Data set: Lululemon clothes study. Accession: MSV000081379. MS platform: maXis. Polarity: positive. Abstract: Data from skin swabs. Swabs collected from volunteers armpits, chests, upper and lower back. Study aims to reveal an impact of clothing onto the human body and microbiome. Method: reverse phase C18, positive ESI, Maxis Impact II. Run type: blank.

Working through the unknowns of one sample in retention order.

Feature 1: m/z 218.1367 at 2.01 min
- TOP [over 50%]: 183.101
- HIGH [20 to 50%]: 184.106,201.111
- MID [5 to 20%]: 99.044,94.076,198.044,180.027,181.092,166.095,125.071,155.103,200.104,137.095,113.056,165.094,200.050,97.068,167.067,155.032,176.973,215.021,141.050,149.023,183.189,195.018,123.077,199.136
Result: Composition C10H20NO4+; not identified further.

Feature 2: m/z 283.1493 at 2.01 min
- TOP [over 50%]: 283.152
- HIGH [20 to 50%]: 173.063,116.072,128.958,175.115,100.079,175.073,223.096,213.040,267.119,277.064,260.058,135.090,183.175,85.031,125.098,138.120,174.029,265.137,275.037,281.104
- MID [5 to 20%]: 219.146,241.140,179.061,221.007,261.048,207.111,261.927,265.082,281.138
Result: Neutral losses: H2O to 265.137, C2H2O to 241.140. By mass alone: 116.072 C5H10NO2+.

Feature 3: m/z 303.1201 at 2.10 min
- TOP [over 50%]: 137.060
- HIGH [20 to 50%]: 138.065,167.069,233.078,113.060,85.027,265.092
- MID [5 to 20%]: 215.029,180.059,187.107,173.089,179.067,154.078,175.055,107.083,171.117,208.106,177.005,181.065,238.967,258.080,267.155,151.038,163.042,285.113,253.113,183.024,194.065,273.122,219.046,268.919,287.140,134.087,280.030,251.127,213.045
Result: Composition C17H19O5+; not identified further. A better scan would help confirm this. Some main peaks are unassigned, so the spectrum may be mixed.

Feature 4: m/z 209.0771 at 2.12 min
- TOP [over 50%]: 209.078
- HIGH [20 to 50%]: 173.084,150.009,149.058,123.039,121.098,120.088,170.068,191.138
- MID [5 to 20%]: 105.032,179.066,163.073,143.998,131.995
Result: Best ion formula, uncertain: C9H14NaO4+. This ion alone may not settle the call.

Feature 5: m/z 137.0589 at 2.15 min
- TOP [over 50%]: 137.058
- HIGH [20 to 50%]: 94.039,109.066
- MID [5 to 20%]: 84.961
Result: Best ion formula, uncertain: C8H9O2+.

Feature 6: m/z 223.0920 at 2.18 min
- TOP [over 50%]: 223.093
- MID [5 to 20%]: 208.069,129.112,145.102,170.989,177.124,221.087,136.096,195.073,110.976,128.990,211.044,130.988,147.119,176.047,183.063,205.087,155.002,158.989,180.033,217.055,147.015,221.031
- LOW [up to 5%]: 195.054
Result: By mass alone: 136.096 C5H14NO3+, 129.112 C5H13N4+.

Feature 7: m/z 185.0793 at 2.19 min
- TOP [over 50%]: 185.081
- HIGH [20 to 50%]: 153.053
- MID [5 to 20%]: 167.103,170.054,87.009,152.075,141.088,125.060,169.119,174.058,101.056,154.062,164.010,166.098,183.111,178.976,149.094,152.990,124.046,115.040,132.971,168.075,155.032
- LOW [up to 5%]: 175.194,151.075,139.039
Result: Composition C9H13O4+; not identified further. A better scan would help confirm this.

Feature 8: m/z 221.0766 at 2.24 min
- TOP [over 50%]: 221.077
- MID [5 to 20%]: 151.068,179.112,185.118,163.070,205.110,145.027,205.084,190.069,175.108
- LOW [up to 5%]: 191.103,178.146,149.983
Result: Composition C10H14NaO4+; not identified further. This ion alone may not settle the call.

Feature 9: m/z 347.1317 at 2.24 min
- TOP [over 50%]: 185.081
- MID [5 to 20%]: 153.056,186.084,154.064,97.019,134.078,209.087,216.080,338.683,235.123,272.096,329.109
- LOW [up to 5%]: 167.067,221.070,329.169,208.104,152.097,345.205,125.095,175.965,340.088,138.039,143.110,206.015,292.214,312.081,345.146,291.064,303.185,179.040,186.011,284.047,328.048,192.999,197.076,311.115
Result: Ion C15H23O9+, likely [M+H]+ of C15H22O9; structure open. Class: Organooxygen compounds.
Fragment ions: 185.081: C9H13O4+ | 153.056: C8H9O3+ | 125.095: C8H13O+

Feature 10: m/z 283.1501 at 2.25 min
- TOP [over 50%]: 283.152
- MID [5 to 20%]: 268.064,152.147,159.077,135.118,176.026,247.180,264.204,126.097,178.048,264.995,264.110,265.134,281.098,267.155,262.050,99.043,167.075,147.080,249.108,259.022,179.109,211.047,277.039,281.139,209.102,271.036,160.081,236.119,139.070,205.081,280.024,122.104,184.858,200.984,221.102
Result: Best ion formula, uncertain: C15H23O5+. A better scan would help confirm this. Some main peaks are unassigned, so the spectrum may be mixed.

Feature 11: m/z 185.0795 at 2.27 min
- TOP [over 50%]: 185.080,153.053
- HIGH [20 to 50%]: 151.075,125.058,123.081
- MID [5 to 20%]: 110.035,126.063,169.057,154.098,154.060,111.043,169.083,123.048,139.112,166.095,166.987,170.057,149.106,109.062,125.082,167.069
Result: Tentatively 3,4,5-Trimethoxyphenol, COc1cc(O)cc(OC)c1OC or a related isomer (C9H12O4, [M+H]+). Class: Phenols. A better scan would help confirm this.
Fragment ions: 185.080: precursor | 167.069: C9H11O3+ | 153.053: C8H9O3+ | 125.058: C7H9O2+ | 123.081: C8H11O+ | 111.043: C6H7O2+
Candidates for C9H12O4 [M+H]+, with the chance of each: 3,4,5-Trimethoxyphenol, COc1cc(O)cc(OC)c1OC, p=0.39 | 2,3,5-trimethoxyphenol, COc1cc(O)c(OC)c(OC)c1, p=0.06 | 2,4,5-trimethoxyphenol, COc1cc(OC)c(OC)cc1O, p=0.04 | something else, p=0.51

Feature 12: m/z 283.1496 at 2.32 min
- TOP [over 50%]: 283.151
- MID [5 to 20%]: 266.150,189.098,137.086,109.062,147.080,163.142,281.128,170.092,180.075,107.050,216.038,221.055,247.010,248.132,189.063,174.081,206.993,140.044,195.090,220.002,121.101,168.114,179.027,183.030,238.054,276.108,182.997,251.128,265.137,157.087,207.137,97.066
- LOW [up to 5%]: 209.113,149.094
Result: Neutral losses: H2O to 265.137. By mass alone: 140.044 C5H6N3O2+.

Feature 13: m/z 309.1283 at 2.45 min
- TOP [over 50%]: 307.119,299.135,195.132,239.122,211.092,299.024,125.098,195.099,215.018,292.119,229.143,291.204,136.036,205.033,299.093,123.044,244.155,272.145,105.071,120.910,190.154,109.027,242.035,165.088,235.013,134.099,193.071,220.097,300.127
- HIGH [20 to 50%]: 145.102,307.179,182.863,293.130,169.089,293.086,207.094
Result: By mass alone: 125.098 C8H13O+.

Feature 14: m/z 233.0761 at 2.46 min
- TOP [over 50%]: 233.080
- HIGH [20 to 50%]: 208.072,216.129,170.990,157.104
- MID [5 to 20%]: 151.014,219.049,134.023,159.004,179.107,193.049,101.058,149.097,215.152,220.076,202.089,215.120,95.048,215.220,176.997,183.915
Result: Best ion formula, uncertain: C11H14NaO4+. This ion alone may not settle the call.

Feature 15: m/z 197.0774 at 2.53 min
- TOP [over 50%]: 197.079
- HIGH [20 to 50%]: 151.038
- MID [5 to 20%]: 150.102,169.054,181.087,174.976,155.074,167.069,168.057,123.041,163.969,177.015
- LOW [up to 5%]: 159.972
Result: Best ion formula, uncertain: C8H14NaO4+. A better scan would help confirm this.

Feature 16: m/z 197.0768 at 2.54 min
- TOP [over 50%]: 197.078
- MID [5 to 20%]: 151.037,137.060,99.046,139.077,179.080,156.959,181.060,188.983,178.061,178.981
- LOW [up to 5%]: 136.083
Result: Best ion formula, uncertain: C8H14NaO4+. A better scan would help confirm this.
